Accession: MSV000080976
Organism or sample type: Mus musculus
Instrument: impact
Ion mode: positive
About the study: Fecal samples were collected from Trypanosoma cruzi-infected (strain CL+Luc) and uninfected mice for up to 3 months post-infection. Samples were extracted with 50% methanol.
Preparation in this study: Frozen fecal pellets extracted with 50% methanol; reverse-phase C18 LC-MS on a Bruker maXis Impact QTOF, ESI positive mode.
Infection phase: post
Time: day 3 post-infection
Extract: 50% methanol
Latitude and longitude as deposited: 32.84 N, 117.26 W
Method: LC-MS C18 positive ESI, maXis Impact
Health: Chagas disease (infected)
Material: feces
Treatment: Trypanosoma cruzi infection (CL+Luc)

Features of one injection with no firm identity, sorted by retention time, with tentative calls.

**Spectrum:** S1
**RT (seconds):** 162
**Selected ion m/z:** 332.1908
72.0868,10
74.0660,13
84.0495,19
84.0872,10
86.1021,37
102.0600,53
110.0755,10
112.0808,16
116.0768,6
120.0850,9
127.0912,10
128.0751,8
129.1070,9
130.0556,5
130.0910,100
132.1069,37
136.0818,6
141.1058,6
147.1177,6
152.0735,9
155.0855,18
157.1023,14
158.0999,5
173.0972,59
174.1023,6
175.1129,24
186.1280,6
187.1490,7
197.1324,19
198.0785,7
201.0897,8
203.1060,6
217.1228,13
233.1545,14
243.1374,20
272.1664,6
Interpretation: Small ions: 157.1023 C12H13+, 147.1177 C11H15+.

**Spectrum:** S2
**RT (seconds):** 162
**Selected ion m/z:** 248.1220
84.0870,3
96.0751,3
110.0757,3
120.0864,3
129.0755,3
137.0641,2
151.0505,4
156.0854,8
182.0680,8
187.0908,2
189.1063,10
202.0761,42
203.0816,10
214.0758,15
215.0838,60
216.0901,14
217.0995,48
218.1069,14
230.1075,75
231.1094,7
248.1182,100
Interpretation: Reads as metal adduct ion.

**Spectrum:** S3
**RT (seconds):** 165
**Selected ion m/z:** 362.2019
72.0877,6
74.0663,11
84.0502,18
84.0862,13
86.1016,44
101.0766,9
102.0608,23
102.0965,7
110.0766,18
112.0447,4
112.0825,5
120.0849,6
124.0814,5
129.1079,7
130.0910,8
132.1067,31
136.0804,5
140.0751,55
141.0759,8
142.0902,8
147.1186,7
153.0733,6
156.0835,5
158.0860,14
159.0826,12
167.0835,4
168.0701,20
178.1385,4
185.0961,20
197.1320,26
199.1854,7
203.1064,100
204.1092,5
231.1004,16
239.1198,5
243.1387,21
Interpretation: Tentative composition C16H29N2O7+. What was isolated is the M+1 isotope of that ion.

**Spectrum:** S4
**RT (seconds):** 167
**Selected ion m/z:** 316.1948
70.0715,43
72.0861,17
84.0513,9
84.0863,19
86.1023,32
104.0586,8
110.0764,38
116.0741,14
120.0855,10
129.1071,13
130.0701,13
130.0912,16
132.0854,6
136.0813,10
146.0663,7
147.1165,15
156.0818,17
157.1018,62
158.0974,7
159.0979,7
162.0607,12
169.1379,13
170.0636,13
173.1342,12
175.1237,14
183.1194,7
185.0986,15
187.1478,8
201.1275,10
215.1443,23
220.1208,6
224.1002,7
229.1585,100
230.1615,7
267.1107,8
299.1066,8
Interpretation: Small ions: 173.1342 C13H17+, 156.0818 C11H10N+.

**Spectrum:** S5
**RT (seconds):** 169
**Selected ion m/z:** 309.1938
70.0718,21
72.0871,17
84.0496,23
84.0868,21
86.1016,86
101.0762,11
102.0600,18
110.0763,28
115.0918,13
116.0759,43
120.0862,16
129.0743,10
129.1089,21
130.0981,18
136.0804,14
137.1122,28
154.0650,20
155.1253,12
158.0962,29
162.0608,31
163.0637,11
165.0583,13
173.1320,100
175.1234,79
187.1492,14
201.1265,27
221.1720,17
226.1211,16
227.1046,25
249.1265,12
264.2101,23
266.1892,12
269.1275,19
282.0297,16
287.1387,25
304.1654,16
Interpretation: Tentative composition C15H25N4O3+. This scan alone may not settle the call. Some main peaks are unassigned, so the spectrum may be mixed.

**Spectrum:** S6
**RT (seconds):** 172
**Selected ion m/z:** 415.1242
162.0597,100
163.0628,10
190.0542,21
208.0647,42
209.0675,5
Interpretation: Ranked ion formulas (unconfirmed): C14H27N2O8S2+ (100% of fragment height).

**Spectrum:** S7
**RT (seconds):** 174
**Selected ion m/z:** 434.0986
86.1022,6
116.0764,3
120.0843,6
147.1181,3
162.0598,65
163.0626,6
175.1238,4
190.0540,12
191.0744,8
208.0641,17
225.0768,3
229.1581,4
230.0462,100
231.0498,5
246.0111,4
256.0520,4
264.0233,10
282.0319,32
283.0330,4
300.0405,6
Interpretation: Ranked ion formulas (unconfirmed): C15H21N3O10P+ (92% of fragment height).

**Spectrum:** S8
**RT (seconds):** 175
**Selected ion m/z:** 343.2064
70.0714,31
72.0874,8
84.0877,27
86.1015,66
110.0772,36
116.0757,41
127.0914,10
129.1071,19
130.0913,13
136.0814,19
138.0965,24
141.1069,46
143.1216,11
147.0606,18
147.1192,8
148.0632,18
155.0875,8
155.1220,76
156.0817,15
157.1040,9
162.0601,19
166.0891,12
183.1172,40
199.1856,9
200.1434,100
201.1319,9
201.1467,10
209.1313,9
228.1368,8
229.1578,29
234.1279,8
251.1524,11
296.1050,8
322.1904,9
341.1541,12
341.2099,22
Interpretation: Small ions: 155.0875 C12H11+.
